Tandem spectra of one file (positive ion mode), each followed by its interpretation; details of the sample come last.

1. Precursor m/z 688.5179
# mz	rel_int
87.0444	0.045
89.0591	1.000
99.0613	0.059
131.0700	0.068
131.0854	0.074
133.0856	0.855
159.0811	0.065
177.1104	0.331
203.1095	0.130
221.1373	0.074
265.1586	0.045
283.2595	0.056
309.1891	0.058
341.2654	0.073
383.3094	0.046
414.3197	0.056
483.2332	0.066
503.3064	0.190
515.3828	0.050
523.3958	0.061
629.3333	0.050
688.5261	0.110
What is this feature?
C34H74NO12+; most likely C34H70O12 as [M+NH4]+. No structure assigned. Class: Organooxygen compounds. (p = 0.84). RT = 1039 s.
Chance of each structure for C34H70O12 [M+NH4]+: CCCCCCCCCCCCOCCOCCOCCOCCOCCOCCOCCOCCOCCOCCOCCO: 36%; CCCCCCCCCCC(C)OCCOCCOCCOCCOCCOCCOCCOCCOCCOCCOCCO (in silico): 4%; none of these: 60%
Assigned peaks: 87.0444: C4H7O2+; 89.0591: C4H9O2+; 131.0700: C6H11O3+; 131.0854: C10H11+; 133.0856: C6H13O3+; 159.0811: C11H11O+; 221.1373: C10H21O5+; 265.1586: C19H21O+; 309.1891: C14H29O7+; 503.3064: C22H47O12+ (loss of C12H27N); 688.5261: C34H74NO12+ (precursor)

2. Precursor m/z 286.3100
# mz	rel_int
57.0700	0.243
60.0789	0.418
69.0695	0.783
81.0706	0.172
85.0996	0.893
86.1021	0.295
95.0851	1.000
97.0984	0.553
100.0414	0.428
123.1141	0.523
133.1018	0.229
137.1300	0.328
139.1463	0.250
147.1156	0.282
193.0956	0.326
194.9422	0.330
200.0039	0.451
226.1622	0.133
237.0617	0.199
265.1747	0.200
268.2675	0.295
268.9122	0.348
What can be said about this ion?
Tentative composition C18H40NO+. Some main peaks are unassigned, so the spectrum may be mixed. RT = 1032 s

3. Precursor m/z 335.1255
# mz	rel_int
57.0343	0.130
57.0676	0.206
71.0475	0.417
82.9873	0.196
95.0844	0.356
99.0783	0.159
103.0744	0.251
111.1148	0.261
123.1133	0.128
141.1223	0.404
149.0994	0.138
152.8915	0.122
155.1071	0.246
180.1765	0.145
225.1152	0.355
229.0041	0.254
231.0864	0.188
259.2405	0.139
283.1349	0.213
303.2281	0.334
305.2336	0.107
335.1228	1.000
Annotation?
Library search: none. Formula: undetermined. RT = 1030 s

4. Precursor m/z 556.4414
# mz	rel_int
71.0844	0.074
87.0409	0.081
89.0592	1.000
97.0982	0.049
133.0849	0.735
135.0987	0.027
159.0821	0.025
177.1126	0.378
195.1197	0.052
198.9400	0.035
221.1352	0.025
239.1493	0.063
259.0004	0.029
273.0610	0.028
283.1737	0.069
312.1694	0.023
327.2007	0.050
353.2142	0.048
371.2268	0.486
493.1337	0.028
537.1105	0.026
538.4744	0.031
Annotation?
[M+NH4]+ of C28H58O9; probably Octaethylene glycol monododecyl ether, CCCCCCCCCCCCOCCOCCOCCOCCOCCOCCOCCOCCO or a near isomer. Class: Organooxygen compounds. (p = 0.72). RT = 1037 s.
Chance of each structure for C28H58O9 [M+NH4]+: Octaethylene glycol monododecyl ether, CCCCCCCCCCCCOCCOCCOCCOCCOCCOCCOCCOCCO: 72%; none of these: 28%
Assigned peaks: 71.0844: C5H11+; 89.0592: C4H9O2+; 133.0849: C6H13O3+; 177.1126: C8H17O4+; 239.1493: C10H23O6+; 283.1737: C12H27O7+; 327.2007: C14H31O8+; 371.2268: C16H35O9+ (loss of C12H27N)

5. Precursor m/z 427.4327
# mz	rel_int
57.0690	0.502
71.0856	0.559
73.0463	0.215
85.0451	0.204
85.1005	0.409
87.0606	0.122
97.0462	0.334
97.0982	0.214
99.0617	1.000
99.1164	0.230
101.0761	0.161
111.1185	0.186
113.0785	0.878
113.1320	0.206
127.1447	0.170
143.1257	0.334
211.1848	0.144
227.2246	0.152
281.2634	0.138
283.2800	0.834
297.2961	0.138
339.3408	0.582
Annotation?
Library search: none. Formula: undetermined. RT = 1036 s

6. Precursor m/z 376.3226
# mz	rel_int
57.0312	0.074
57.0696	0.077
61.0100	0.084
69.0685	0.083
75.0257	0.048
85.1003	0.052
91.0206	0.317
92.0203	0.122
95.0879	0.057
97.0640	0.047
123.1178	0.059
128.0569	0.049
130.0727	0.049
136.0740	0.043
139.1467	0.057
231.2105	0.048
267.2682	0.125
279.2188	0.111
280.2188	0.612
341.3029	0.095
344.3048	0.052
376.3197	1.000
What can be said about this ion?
Tentative composition C24H42NO2+. (p = 0.60). RT = 1045 s.
Assigned peaks: 57.0696: C4H9+; 85.1003: C6H13+; 97.0640: C6H9O+; 123.1178: C9H15+; 231.2105: C17H27+ (loss of C7H15NO2); 267.2682: C18H35O+ (loss of C6H7NO); 376.3197: C24H42NO2+ (precursor)

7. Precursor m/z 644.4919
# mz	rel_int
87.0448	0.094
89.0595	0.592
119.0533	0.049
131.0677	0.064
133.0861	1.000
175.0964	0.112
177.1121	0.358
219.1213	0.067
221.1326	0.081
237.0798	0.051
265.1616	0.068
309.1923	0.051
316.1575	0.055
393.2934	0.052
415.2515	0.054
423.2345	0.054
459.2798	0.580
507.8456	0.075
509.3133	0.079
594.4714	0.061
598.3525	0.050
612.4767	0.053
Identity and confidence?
C32H70NO11+; most likely C32H66O11 as [M+NH4]+. No structure assigned. Class: Organooxygen compounds. (p = 0.85). RT = 1038 s.
Chance of each structure for C32H66O11 [M+NH4]+: CCCCCCCCCCCCOCCOCCOCCOCCOCCOCCOCCOCCOCCOCCO: 37%; CC(C)CC(C)CC(CC(C)C)OCCOCCOCCOCCOCCOCCOCCOCCOCCOCCO: 6%; CCCCCCCCCCC(C)OCCOCCOCCOCCOCCOCCOCCOCCOCCOCCO (in silico): 4%; none of these: 53%
Assigned peaks: 87.0448: C4H7O2+; 89.0595: C4H9O2+; 133.0861: C6H13O3+; 175.0964: C8H15O4+; 177.1121: C8H17O4+; 219.1213: C10H19O5+; 221.1326: C17H17+; 309.1923: C14H29O7+; 415.2515: C18H39O10+; 459.2798: C20H43O11+ (loss of C12H27N)

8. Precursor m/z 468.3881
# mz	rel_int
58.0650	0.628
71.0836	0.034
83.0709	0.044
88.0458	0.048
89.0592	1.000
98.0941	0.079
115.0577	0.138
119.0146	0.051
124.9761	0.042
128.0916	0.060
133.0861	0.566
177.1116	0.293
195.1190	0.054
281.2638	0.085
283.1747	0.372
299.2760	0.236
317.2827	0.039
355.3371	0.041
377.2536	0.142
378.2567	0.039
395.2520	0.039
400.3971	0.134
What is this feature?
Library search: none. Formula: undetermined. RT = 1035 s

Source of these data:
Instrument: 6545 Q-TOF LC/MS
Run type: blank
Dataset: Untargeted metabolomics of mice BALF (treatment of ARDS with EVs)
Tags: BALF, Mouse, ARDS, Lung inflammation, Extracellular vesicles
